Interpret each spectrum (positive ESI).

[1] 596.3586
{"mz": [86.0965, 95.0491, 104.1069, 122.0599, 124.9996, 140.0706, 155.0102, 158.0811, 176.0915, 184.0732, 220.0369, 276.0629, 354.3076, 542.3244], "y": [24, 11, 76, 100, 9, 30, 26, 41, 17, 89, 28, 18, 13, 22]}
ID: Tentatively the lipid LPC 22:4 (C30H54NO7P, [M+Na]+). The selected precursor is its M+2 isotope peak. (p = 0.69). tR 6.5 min.

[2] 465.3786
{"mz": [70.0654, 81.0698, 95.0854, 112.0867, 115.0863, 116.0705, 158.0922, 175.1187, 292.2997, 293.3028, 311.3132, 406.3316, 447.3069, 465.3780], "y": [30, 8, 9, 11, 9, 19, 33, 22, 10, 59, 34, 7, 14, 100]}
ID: Fragments with one fitting formula: 158.0922 C6H12N3O2+, 116.0705 C5H10NO2+, 115.0863 C5H11N2O+, 112.0867 C5H10N3+, 95.0854 C7H11+, 81.0698 C6H9+, 70.0654 C4H8N+. tR 6.7 min.

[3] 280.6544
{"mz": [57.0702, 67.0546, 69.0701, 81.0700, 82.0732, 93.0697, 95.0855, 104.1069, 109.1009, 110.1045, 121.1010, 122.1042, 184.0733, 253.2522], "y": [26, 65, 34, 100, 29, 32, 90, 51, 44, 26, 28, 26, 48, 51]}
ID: Fragments with one fitting formula: 69.0701 C5H9+, 67.0546 C5H7+, 57.0702 C4H9+. tR 6.4 min.

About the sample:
Source given for the study: environmental samples
Acquired on: Q Exactive
Preparation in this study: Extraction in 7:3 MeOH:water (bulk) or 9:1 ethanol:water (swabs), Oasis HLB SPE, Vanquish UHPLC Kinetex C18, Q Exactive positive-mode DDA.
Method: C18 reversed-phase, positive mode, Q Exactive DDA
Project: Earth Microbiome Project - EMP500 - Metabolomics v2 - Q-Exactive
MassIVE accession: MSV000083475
